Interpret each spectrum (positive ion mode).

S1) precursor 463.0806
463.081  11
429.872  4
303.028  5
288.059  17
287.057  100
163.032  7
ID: Ion formula probably C21H19O12+. This scan alone may not settle the call. (p = 0.81). Retention 6.0 min.
Peaks:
m/z 287.057 C15H11O6+
Chance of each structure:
O=C(O)C1OC(Oc2cc3c(O)cc(O)cc3[o+]c2-c2ccc(O)c(O)c2)C(O)C(O)C1O as [M]+, p=7%
O=C(O)C1OC(Oc2cc(O)c3cc(O)c(-c4ccc(O)c(O)c4)[o+]c3c2)C(O)C(O)C1O as [M]+, p=4%
Luteolin 7-glucuronide, O=C(O)C1OC(Oc2cc(O)c3c(=O)cc(-c4ccc(O)c(O)c4)oc3c2)C(O)C(O)C1O as [M+H]+, p=3%
none of these, p=86%

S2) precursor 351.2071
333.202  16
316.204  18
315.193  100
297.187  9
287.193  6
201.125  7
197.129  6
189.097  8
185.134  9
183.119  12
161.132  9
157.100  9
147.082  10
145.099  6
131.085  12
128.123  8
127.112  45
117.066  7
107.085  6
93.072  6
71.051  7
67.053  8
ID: Ion formula probably C22H27N2O2+. Some main peaks are unassigned, so the spectrum may be mixed. Retention 7.2 min.

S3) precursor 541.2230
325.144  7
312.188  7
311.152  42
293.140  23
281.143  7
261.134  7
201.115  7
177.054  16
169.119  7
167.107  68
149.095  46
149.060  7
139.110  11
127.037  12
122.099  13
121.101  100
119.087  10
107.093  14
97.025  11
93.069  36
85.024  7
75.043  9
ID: Ion formula probably C26H37O12+. This scan alone may not settle the call. (p = 0.73). Retention 7.0 min.
Peaks:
m/z 75.043 C3H7O2+
m/z 93.069 C7H9+
m/z 119.087 C9H11+
m/z 121.101 C9H13+
m/z 127.037 C6H7O3+
m/z 139.110 C9H15O+
m/z 149.060 C9H9O2+
m/z 149.095 C10H13O+
m/z 167.107 C10H15O2+
m/z 177.054 C10H9O3+
m/z 261.134 C12H21O6+
m/z 293.140 C16H21O5+
m/z 311.152 C16H23O6+

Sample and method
Organism: Eremophila crenulata
Instrument: micrOTOF-Q II
Phylogenetic clade: h11
Material: leaf extract
Setting: eremean
Data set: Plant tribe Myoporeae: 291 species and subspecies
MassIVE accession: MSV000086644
